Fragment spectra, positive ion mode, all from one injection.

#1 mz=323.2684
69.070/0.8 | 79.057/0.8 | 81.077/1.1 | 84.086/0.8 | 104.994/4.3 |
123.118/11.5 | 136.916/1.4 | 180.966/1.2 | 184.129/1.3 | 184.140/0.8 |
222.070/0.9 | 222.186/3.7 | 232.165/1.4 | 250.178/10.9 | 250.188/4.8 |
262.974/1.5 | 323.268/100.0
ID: Best ion formula, uncertain: C19H35N2O2+. Retention 30 s.

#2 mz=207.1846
58.068/16.8 | 73.070/1.1 | 77.040/2.2 (C6H5+) | 79.055/0.9 | 80.052/2.7 |
93.070/0.7 | 94.063/1.5 | 105.073/1.3 | 107.081/0.8 | 115.046/1.6 |
117.059/2.4 | 117.070/0.8 | 118.065/1.1 | 119.069/4.4 | 132.088/2.2 |
134.096/27.0 (C9H12N+ loss of C4H11N) | 140.144/6.9 (C9H18N+ loss of C4H5N) | 140.158/0.9 | 150.126/2.3 | 190.070/1.0 |
190.158/9.5 (C13H20N+ loss of NH3) | 207.185/100.0 (precursor)
ID: C13H23N2+; most likely C13H22N2 as [M+H]+. No structure assigned. Retention 24 s.
Candidates for C13H22N2 [M+H]+, with the chance of each: 15% 2,2,6,6-tetramethyl-4-pyrrol-1-ylpiperidine, CC1(C)CC(n2cccc2)CC(C)(C)N1; 7% 2,2,6,6-tetramethyl-4-(1H-pyrrol-2-yl)piperidine, CC1(C)CC(c2ccc[nH]2)CC(C)(C)N1; 78% not listed

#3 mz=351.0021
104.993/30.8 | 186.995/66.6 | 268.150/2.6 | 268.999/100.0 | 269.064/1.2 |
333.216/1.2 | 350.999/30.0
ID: Likely salt cluster ion: C8H12O8Na5+. Retention 22 s.

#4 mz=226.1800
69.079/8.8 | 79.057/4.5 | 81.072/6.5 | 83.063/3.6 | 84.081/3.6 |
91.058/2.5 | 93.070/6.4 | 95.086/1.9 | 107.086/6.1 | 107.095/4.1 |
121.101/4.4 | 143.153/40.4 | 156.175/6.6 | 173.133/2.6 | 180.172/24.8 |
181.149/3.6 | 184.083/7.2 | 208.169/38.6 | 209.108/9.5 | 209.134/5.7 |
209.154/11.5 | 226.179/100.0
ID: Best ion formula, uncertain: C13H24NO2+. Retention 27 s.

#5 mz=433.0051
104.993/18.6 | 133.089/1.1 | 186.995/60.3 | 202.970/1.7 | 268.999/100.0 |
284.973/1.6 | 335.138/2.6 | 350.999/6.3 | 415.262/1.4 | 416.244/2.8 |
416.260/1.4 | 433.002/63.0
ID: Likely salt cluster ion: C10H15O10Na6+. Retention 22 s.

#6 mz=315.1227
77.045/9.1 | 88.112/4.2 | 91.058/5.7 | 105.032/16.4 | 105.039/3.0 |
149.059/100.0 (C9H9O2+) | 187.111/25.8 (C13H15O+) | 199.119/2.1 | 213.123/6.5 | 280.231/5.0 |
298.177/10.2
ID: C18H19O5+; most likely C18H18O5 as [M+H]+. No structure assigned. A better scan would help confirm this. Retention 37 s.
Candidates for C18H18O5 [M+H]+, with the chance of each: 34% Diethylene glycol dibenzoate, O=C(OCCOCCOC(=O)c1ccccc1)c1ccccc1; 66% not listed

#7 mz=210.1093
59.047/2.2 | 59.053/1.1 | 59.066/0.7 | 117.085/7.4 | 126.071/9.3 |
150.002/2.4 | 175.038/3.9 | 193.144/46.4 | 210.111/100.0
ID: The ion is C9H17NNaO3+. This ion alone may not settle the call. Retention 24 s.

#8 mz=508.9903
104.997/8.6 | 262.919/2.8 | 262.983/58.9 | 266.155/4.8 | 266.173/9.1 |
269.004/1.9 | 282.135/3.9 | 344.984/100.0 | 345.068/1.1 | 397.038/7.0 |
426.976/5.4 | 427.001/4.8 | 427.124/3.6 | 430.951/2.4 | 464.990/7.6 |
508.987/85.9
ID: Reads as inorganic or metal-containing ion. Retention 23 s.

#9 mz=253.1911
67.056/1.3 | 79.056/0.9 | 81.071/2.8 | 84.084/1.7 | 88.981/2.0 |
95.085/0.9 | 104.993/5.3 | 109.103/0.9 | 114.056/1.2 (C5H8NO2+) | 123.117/15.2 (C9H15+) |
134.098/2.5 | 152.106/1.8 (C9H14NO+) | 162.090/1.4 | 171.021/4.3 | 180.102/22.3 (C10H14NO2+ loss of C4H11N) |
186.992/0.9 | 190.992/0.7 | 193.006/1.9 | 193.089/0.7 | 210.130/2.2 |
236.156/1.1 | 253.191/100.0 (precursor)
ID: C14H25N2O2+; most likely C14H24N2O2 as [M+H]+. No structure assigned. A better scan would help confirm this. Retention 22 s.
Candidates for C14H24N2O2 [M+H]+, with the chance of each: 31% CC1CC(=O)N(C2CC(C)(C)NC(C)(C)C2)C1=O; 13% 1-(2,2,6,6-tetramethylpiperidin-4-yl)piperidine-2,6-dione, CC1(C)CC(N2C(=O)CCCC2=O)CC(C)(C)N1; 56% not listed

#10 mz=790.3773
105.069/6.2 (C8H9+) | 121.063/2.8 | 263.090/1.0 | 267.121/7.4 (C14H19O5+) | 281.101/2.8 |
369.174/2.8 | 376.258/1.8 | 385.943/1.2 | 387.180/100.0 (C22H27O6+) | 402.908/1.1 |
404.207/60.5 (C22H30NO6+) | 414.215/14.4 (C20H32NO8+) | 415.217/12.7 (C17H35O11+) | 605.551/3.2 | 790.378/28.8 (precursor)
ID: Best ion formula, uncertain: C44H56NO12+. This ion alone may not settle the call. Retention 31 s.

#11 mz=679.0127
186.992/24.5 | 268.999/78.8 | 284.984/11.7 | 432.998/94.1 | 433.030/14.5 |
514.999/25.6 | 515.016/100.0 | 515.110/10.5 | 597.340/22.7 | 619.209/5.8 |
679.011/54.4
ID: Likely salt cluster ion: C16H24O16Na9+. A better scan would help confirm this. Retention 23 s.

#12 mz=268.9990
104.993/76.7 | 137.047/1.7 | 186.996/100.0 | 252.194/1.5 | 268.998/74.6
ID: Likely salt cluster ion: C6H9O6Na4+. Retention 22 s.

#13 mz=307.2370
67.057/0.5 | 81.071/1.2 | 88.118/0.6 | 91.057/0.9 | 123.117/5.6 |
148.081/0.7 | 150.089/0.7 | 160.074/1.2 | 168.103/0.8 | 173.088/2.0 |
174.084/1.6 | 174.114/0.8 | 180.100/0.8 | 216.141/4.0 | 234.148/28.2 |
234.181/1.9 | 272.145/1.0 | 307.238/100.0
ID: By mass alone: 123.117 C9H15+. Tentative formulas, best first: C18H31N2O2+ (45% of fragment height). Retention 29 s.

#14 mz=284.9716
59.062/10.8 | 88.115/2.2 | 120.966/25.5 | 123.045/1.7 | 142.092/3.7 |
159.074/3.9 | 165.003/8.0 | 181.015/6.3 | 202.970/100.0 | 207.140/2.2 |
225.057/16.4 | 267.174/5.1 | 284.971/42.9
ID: Reads as inorganic or metal-containing ion. A better scan would help confirm this. Retention 25 s.

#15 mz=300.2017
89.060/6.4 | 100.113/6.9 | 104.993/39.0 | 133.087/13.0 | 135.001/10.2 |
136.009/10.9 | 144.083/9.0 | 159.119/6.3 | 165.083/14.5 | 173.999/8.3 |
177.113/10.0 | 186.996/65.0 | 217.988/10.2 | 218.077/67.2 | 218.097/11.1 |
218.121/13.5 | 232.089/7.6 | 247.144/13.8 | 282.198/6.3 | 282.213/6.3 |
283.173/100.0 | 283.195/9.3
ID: By mass alone: 100.113 C6H14N+, 89.060 C4H9O2+. Retention 22 s.

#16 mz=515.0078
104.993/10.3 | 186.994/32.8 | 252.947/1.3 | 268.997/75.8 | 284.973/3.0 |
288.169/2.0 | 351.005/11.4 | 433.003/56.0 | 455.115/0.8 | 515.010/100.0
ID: Likely salt cluster ion: C12H18O12Na7+. Retention 23 s.

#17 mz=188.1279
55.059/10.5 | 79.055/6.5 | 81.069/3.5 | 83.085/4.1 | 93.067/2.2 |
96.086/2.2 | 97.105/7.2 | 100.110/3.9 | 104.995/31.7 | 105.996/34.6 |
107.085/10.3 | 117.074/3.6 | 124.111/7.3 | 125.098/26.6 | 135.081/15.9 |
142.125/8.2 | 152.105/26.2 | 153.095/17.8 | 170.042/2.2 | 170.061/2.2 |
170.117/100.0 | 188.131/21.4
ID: The ion is C9H18NO3+. A better scan would help confirm this. Retention 21 s.

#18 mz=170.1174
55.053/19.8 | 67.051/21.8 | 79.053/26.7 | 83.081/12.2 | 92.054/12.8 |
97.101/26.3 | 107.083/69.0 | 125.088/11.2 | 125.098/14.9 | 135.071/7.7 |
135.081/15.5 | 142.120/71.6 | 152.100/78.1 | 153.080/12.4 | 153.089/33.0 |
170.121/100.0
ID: Losses from the precursor: H2O + NH3 to 135.081. By mass alone: 97.101 C7H13+. Retention 21 s.

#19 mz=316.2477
60.083/1.3 | 67.061/0.5 | 85.029/17.4 (C4H5O2+) | 88.111/1.5 (C5H14N+) | 89.118/1.9 |
95.088/0.6 | 144.098/2.0 | 155.140/2.5 | 225.144/1.5 | 257.176/12.5 (C14H25O4+ loss of C3H9N) |
263.209/2.1 | 281.207/1.6 | 281.250/5.0 | 299.160/0.6 | 299.196/3.4 |
316.249/100.0 (precursor)
ID: Best ion formula, uncertain: C17H34NO4+. This spectrum alone may not be enough to confirm it. Retention 32 s.

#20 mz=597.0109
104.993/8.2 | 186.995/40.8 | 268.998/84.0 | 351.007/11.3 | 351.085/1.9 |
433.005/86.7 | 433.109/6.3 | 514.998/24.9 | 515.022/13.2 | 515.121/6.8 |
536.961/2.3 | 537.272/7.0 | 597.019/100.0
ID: Likely salt cluster ion: C14H21O14Na8+. A better scan would help confirm this. Retention 23 s.

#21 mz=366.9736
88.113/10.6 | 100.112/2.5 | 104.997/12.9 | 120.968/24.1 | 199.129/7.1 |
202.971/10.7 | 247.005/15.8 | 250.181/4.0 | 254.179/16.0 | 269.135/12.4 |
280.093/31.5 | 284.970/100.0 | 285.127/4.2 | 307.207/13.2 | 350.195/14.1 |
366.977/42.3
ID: Reads as inorganic or metal-containing ion. A better scan would help confirm this. Retention 25 s.

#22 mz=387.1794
59.062/1.4 | 69.034/2.1 | 77.038/2.2 | 77.046/1.6 | 79.056/3.4 |
83.052/1.6 | 85.031/1.6 | 93.071/2.7 | 103.056/2.3 | 105.071/93.2 (C8H9+) |
119.050/2.8 | 121.066/13.6 | 129.056/3.0 | 147.064/4.4 (C6H11O4+) | 228.198/1.0 |
233.083/1.6 | 263.085/2.0 | 267.124/6.5 (C14H19O5+) | 281.098/3.9 | 281.111/3.1 |
369.173/2.8 | 387.180/100.0 (precursor)
ID: [M+H]+ of C22H26O6; best candidate, uncertain: Cc1ccc(C2OC3COC(c4ccc(C)cc4)OC3C(C(O)CO)O2)cc1. A better scan would help confirm this. Retention 37 s.
Candidates for C22H26O6 [M+H]+, with the chance of each: 56% Cc1ccc(C2OC3COC(c4ccc(C)cc4)OC3C(C(O)CO)O2)cc1; 4% Cc1ccc(COC2OC3COC(c4ccc(C)cc4)OC3C(O)C2O)cc1; 40% not listed

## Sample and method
Organism: Mus musculus
Study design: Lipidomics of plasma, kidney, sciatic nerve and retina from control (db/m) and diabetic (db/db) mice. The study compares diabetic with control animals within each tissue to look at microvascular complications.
Sample metadata: enos background: +/+; health: diabetic; genotype: db/db; material: sciatic nerve
Dataset: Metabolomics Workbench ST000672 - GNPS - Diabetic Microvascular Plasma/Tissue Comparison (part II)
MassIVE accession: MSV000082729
